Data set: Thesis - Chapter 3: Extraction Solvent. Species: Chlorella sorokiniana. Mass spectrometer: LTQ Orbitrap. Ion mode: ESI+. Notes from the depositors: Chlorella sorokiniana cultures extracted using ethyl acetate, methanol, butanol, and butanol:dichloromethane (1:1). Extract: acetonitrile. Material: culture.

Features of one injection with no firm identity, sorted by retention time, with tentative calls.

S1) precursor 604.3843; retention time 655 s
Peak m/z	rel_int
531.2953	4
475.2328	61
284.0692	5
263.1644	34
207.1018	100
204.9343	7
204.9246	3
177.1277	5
Likely Cc1cc(CCC(=O)OCCOCCOCCOC(=O)CCc2cc(C)c(O)c(C(C)(C)C)c2)cc(C(C)(C)C)c1O (C34H50O8, [M+NH4]+).
Peak formulas, by exact mass: 531.2953 C30H43O8+ (C4H11N lost); 475.2328 C26H35O8+; 263.1644 C16H23O3+; 207.1018 C12H15O3+; 177.1277 C12H17O+
Structure candidates for C34H50O8 [M+NH4]+, most likely first: Cc1cc(CCC(=O)OCCOCCOCCOC(=O)CCc2cc(C)c(O)c(C(C)(C)C)c2)cc(C(C)(C)C)c1O (81%); other (19%)

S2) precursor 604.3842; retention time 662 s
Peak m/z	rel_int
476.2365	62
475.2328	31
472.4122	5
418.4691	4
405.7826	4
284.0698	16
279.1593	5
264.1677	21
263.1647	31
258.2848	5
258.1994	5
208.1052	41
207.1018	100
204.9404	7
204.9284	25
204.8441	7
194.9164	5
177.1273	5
[M+NH4]+ of C34H50O8; best candidate, uncertain: Cc1cc(CCC(=O)OCCOCCOCCOC(=O)CCc2cc(C)c(O)c(C(C)(C)C)c2)cc(C(C)(C)C)c1O. Class: Benzene and substituted derivatives.
Peak formulas, by exact mass: 475.2328 C26H35O8+; 279.1593 C16H23O4+; 263.1647 C16H23O3+; 207.1018 C12H15O3+; 177.1273 C12H17O+
Structure candidates for C34H50O8 [M+NH4]+, most likely first: Cc1cc(CCC(=O)OCCOCCOCCOC(=O)CCc2cc(C)c(O)c(C(C)(C)C)c2)cc(C(C)(C)C)c1O (68%); other (32%)

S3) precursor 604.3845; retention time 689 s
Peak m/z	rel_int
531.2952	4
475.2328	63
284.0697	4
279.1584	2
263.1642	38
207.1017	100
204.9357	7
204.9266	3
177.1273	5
Likely Cc1cc(CCC(=O)OCCOCCOCCOC(=O)CCc2cc(C)c(O)c(C(C)(C)C)c2)cc(C(C)(C)C)c1O (C34H50O8, [M+NH4]+). Class: Benzene and substituted derivatives.
Peak formulas, by exact mass: 531.2952 C30H43O8+ (C4H11N lost); 475.2328 C26H35O8+; 263.1642 C16H23O3+; 207.1017 C12H15O3+; 177.1273 C12H17O+
Structure candidates for C34H50O8 [M+NH4]+, most likely first: Cc1cc(CCC(=O)OCCOCCOCCOC(=O)CCc2cc(C)c(O)c(C(C)(C)C)c2)cc(C(C)(C)C)c1O (81%); other (19%)

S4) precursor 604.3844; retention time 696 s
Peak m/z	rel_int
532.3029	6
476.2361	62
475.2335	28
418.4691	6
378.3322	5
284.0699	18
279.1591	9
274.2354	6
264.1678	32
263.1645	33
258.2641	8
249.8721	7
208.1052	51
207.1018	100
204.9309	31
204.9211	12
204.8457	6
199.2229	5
[M+NH4]+ of C34H50O8; best candidate, uncertain: Cc1cc(CCC(=O)OCCOCCOCCOC(=O)CCc2cc(C)c(O)c(C(C)(C)C)c2)cc(C(C)(C)C)c1O.

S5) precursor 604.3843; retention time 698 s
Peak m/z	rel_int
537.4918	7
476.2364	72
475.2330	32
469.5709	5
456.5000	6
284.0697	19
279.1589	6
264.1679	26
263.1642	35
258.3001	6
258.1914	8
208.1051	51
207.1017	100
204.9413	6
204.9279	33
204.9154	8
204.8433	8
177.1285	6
[M+NH4]+ of C34H50O8; best candidate, uncertain: Cc1cc(CCC(=O)OCCOCCOCCOC(=O)CCc2cc(C)c(O)c(C(C)(C)C)c2)cc(C(C)(C)C)c1O. Class: Benzene and substituted derivatives.
Peak formulas, by exact mass: 475.2330 C26H35O8+; 279.1589 C16H23O4+; 263.1642 C16H23O3+; 207.1017 C12H15O3+
Structure candidates for C34H50O8 [M+NH4]+, most likely first: Cc1cc(CCC(=O)OCCOCCOCCOC(=O)CCc2cc(C)c(O)c(C(C)(C)C)c2)cc(C(C)(C)C)c1O (69%); other (31%)

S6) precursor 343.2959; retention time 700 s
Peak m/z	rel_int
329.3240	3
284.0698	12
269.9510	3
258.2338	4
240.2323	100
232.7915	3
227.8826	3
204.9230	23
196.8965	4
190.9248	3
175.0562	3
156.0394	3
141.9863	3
Formula candidates: C19H39N2O3+ (33% of fragment height). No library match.

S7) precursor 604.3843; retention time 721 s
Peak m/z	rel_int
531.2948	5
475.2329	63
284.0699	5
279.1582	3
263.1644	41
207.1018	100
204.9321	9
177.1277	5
Likely Cc1cc(CCC(=O)OCCOCCOCCOC(=O)CCc2cc(C)c(O)c(C(C)(C)C)c2)cc(C(C)(C)C)c1O (C34H50O8, [M+NH4]+). Class: Benzene and substituted derivatives.
Peak formulas, by exact mass: 531.2948 C30H43O8+ (C4H11N lost); 475.2329 C26H35O8+; 263.1644 C16H23O3+; 207.1018 C12H15O3+; 177.1277 C12H17O+
Structure candidates for C34H50O8 [M+NH4]+, most likely first: Cc1cc(CCC(=O)OCCOCCOCCOC(=O)CCc2cc(C)c(O)c(C(C)(C)C)c2)cc(C(C)(C)C)c1O (81%); other (19%)

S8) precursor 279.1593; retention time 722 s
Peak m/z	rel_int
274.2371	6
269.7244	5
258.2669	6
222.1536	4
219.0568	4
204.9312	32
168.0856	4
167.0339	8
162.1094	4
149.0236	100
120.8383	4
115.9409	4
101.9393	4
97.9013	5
Ion formula probably C16H23O4+. Class: Benzene and substituted derivatives.
Peak formulas, by exact mass: 167.0339 C8H7O4+; 149.0236 C8H5O3+

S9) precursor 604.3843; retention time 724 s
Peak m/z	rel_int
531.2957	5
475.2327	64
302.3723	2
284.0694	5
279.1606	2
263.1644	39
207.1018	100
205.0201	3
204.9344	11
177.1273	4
Likely Cc1cc(CCC(=O)OCCOCCOCCOC(=O)CCc2cc(C)c(O)c(C(C)(C)C)c2)cc(C(C)(C)C)c1O (C34H50O8, [M+NH4]+). Class: Benzene and substituted derivatives.
Peak formulas, by exact mass: 531.2957 C30H43O8+ (C4H11N lost); 475.2327 C26H35O8+; 263.1644 C16H23O3+; 207.1018 C12H15O3+; 177.1273 C12H17O+
Structure candidates for C34H50O8 [M+NH4]+, most likely first: Cc1cc(CCC(=O)OCCOCCOCCOC(=O)CCc2cc(C)c(O)c(C(C)(C)C)c2)cc(C(C)(C)C)c1O (81%); other (19%)

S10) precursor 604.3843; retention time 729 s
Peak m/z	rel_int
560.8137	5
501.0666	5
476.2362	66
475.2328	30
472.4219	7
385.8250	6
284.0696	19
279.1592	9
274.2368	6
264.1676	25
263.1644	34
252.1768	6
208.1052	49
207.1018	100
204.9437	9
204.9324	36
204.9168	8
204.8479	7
[M+NH4]+ of C34H50O8; best candidate, uncertain: Cc1cc(CCC(=O)OCCOCCOCCOC(=O)CCc2cc(C)c(O)c(C(C)(C)C)c2)cc(C(C)(C)C)c1O. Class: Benzene and substituted derivatives.
Peak formulas, by exact mass: 475.2328 C26H35O8+; 279.1592 C16H23O4+; 274.2368 C15H32NO3+; 263.1644 C16H23O3+; 207.1018 C12H15O3+
Structure candidates for C34H50O8 [M+NH4]+, most likely first: Cc1cc(CCC(=O)OCCOCCOCCOC(=O)CCc2cc(C)c(O)c(C(C)(C)C)c2)cc(C(C)(C)C)c1O (68%); other (32%)

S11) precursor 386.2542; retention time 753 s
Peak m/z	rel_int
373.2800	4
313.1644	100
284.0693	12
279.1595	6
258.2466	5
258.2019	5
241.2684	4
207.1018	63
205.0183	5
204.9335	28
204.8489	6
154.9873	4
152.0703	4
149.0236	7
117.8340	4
Formula candidates: C20H36NO6+ (44% of fragment height). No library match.

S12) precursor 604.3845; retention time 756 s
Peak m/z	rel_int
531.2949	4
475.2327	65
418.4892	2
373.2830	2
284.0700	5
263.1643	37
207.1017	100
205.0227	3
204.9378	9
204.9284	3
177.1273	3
Likely Cc1cc(CCC(=O)OCCOCCOCCOC(=O)CCc2cc(C)c(O)c(C(C)(C)C)c2)cc(C(C)(C)C)c1O (C34H50O8, [M+NH4]+). Class: Benzene and substituted derivatives.
Peak formulas, by exact mass: 475.2327 C26H35O8+; 263.1643 C16H23O3+; 207.1017 C12H15O3+
Structure candidates for C34H50O8 [M+NH4]+, most likely first: Cc1cc(CCC(=O)OCCOCCOCCOC(=O)CCc2cc(C)c(O)c(C(C)(C)C)c2)cc(C(C)(C)C)c1O (80%); other (20%)

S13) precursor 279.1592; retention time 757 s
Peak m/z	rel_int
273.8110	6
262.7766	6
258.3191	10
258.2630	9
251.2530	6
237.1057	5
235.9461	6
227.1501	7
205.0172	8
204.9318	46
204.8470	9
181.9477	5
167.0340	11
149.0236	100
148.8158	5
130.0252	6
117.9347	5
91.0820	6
Ion C16H23O4+, likely [M+H]+ of C16H22O4; structure open. Class: Benzene and substituted derivatives. This scan alone may not settle the call.
Peak formulas, by exact mass: 167.0340 C8H7O4+; 149.0236 C8H5O3+
Structure candidates for C16H22O4 [M+H]+, most likely first: Dibutyl phthalate, CCCCOC(=O)c1ccccc1C(=O)OCCCC (13%); Octyl hydrogen phthalate, CCCCCCCCOC(=O)c1ccccc1C(=O)O (3%); other (84%)

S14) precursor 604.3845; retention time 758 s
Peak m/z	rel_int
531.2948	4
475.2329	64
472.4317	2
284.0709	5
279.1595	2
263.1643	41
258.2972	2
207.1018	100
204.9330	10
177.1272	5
Likely Cc1cc(CCC(=O)OCCOCCOCCOC(=O)CCc2cc(C)c(O)c(C(C)(C)C)c2)cc(C(C)(C)C)c1O (C34H50O8, [M+NH4]+). Class: Benzene and substituted derivatives.
Peak formulas, by exact mass: 531.2948 C30H43O8+ (C4H11N lost); 475.2329 C26H35O8+; 263.1643 C16H23O3+; 207.1018 C12H15O3+; 177.1272 C12H17O+
Structure candidates for C34H50O8 [M+NH4]+, most likely first: Cc1cc(CCC(=O)OCCOCCOCCOC(=O)CCc2cc(C)c(O)c(C(C)(C)C)c2)cc(C(C)(C)C)c1O (81%); other (19%)

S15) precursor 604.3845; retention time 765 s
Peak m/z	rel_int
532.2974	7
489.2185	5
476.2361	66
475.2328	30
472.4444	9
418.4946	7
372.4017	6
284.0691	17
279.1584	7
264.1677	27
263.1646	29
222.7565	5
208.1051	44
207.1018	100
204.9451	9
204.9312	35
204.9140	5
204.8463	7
[M+NH4]+ of C34H50O8; best candidate, uncertain: Cc1cc(CCC(=O)OCCOCCOCCOC(=O)CCc2cc(C)c(O)c(C(C)(C)C)c2)cc(C(C)(C)C)c1O.

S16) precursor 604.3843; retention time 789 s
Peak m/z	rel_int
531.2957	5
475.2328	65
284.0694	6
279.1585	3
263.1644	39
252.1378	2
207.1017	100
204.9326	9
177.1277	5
Likely Cc1cc(CCC(=O)OCCOCCOCCOC(=O)CCc2cc(C)c(O)c(C(C)(C)C)c2)cc(C(C)(C)C)c1O (C34H50O8, [M+NH4]+).
Peak formulas, by exact mass: 531.2957 C30H43O8+ (C4H11N lost); 475.2328 C26H35O8+; 263.1644 C16H23O3+; 207.1017 C12H15O3+; 177.1277 C12H17O+
Structure candidates for C34H50O8 [M+NH4]+, most likely first: Cc1cc(CCC(=O)OCCOCCOCCOC(=O)CCc2cc(C)c(O)c(C(C)(C)C)c2)cc(C(C)(C)C)c1O (80%); other (20%)

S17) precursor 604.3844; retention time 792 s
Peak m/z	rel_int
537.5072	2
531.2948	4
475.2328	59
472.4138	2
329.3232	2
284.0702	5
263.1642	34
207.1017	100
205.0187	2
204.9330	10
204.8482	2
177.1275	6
Likely Cc1cc(CCC(=O)OCCOCCOCCOC(=O)CCc2cc(C)c(O)c(C(C)(C)C)c2)cc(C(C)(C)C)c1O (C34H50O8, [M+NH4]+). Class: Benzene and substituted derivatives.
Peak formulas, by exact mass: 475.2328 C26H35O8+; 263.1642 C16H23O3+; 207.1017 C12H15O3+; 177.1275 C12H17O+
Structure candidates for C34H50O8 [M+NH4]+, most likely first: Cc1cc(CCC(=O)OCCOCCOCCOC(=O)CCc2cc(C)c(O)c(C(C)(C)C)c2)cc(C(C)(C)C)c1O (81%); other (19%)

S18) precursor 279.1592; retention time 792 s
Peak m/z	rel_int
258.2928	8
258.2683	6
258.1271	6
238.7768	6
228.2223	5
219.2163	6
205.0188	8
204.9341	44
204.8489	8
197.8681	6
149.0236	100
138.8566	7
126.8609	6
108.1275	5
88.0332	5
Ion formula probably C16H23O4+. Class: Benzene and substituted derivatives. This scan alone may not settle the call.
Peak formulas, by exact mass: 149.0236 C8H5O3+

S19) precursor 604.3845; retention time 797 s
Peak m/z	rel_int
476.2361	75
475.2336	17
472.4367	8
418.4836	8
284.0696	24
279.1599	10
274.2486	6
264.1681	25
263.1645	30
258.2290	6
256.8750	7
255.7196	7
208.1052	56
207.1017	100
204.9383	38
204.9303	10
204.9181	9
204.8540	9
[M+NH4]+ of C34H50O8; best candidate, uncertain: Cc1cc(CCC(=O)OCCOCCOCCOC(=O)CCc2cc(C)c(O)c(C(C)(C)C)c2)cc(C(C)(C)C)c1O.

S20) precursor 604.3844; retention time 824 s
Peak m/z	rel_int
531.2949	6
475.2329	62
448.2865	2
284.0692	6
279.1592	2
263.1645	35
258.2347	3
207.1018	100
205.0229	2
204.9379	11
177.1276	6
Likely Cc1cc(CCC(=O)OCCOCCOCCOC(=O)CCc2cc(C)c(O)c(C(C)(C)C)c2)cc(C(C)(C)C)c1O (C34H50O8, [M+NH4]+).
Peak formulas, by exact mass: 531.2949 C30H43O8+ (C4H11N lost); 475.2329 C26H35O8+; 263.1645 C16H23O3+; 207.1018 C12H15O3+; 177.1276 C12H17O+
Structure candidates for C34H50O8 [M+NH4]+, most likely first: Cc1cc(CCC(=O)OCCOCCOCCOC(=O)CCc2cc(C)c(O)c(C(C)(C)C)c2)cc(C(C)(C)C)c1O (81%); other (19%)

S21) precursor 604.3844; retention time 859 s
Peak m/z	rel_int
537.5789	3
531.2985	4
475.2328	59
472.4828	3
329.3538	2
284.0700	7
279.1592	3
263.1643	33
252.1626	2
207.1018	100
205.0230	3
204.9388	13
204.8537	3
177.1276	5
Likely Cc1cc(CCC(=O)OCCOCCOCCOC(=O)CCc2cc(C)c(O)c(C(C)(C)C)c2)cc(C(C)(C)C)c1O (C34H50O8, [M+NH4]+). Class: Benzene and substituted derivatives.
Peak formulas, by exact mass: 475.2328 C26H35O8+; 263.1643 C16H23O3+; 207.1018 C12H15O3+; 177.1276 C12H17O+
Structure candidates for C34H50O8 [M+NH4]+, most likely first: Cc1cc(CCC(=O)OCCOCCOCCOC(=O)CCc2cc(C)c(O)c(C(C)(C)C)c2)cc(C(C)(C)C)c1O (80%); other (20%)

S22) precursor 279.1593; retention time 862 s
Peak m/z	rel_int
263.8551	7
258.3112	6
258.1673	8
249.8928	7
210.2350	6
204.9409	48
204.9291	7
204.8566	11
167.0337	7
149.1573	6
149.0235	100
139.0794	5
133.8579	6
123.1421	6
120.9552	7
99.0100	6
Ion formula probably C16H23O4+. Class: Benzene and substituted derivatives. This scan alone may not settle the call.
Peak formulas, by exact mass: 167.0337 C8H7O4+; 149.0235 C8H5O3+

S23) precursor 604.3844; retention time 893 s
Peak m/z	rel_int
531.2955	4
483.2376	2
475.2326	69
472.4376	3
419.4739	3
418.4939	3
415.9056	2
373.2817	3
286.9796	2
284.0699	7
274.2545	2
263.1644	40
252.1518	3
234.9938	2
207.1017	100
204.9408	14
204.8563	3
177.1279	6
Likely Cc1cc(CCC(=O)OCCOCCOCCOC(=O)CCc2cc(C)c(O)c(C(C)(C)C)c2)cc(C(C)(C)C)c1O (C34H50O8, [M+NH4]+). Class: Benzene and substituted derivatives.
Peak formulas, by exact mass: 531.2955 C30H43O8+ (C4H11N lost); 475.2326 C26H35O8+; 263.1644 C16H23O3+; 207.1017 C12H15O3+; 177.1279 C12H17O+
Structure candidates for C34H50O8 [M+NH4]+, most likely first: Cc1cc(CCC(=O)OCCOCCOCCOC(=O)CCc2cc(C)c(O)c(C(C)(C)C)c2)cc(C(C)(C)C)c1O (80%); other (20%)

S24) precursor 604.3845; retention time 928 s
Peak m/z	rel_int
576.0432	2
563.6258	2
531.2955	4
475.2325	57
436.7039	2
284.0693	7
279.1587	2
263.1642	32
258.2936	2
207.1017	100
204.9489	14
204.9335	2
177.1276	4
Likely Cc1cc(CCC(=O)OCCOCCOCCOC(=O)CCc2cc(C)c(O)c(C(C)(C)C)c2)cc(C(C)(C)C)c1O (C34H50O8, [M+NH4]+).
Peak formulas, by exact mass: 475.2325 C26H35O8+; 263.1642 C16H23O3+; 207.1017 C12H15O3+; 177.1276 C12H17O+
Structure candidates for C34H50O8 [M+NH4]+, most likely first: Cc1cc(CCC(=O)OCCOCCOCCOC(=O)CCc2cc(C)c(O)c(C(C)(C)C)c2)cc(C(C)(C)C)c1O (81%); other (19%)

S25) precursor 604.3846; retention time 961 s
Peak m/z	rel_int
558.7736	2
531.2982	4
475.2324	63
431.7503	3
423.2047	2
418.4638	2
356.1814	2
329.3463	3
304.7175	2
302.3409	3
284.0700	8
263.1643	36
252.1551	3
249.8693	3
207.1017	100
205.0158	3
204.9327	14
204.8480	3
Likely Cc1cc(CCC(=O)OCCOCCOCCOC(=O)CCc2cc(C)c(O)c(C(C)(C)C)c2)cc(C(C)(C)C)c1O (C34H50O8, [M+NH4]+).
Peak formulas, by exact mass: 475.2324 C26H35O8+; 263.1643 C16H23O3+; 207.1017 C12H15O3+
Structure candidates for C34H50O8 [M+NH4]+, most likely first: Cc1cc(CCC(=O)OCCOCCOCCOC(=O)CCc2cc(C)c(O)c(C(C)(C)C)c2)cc(C(C)(C)C)c1O (80%); other (20%)
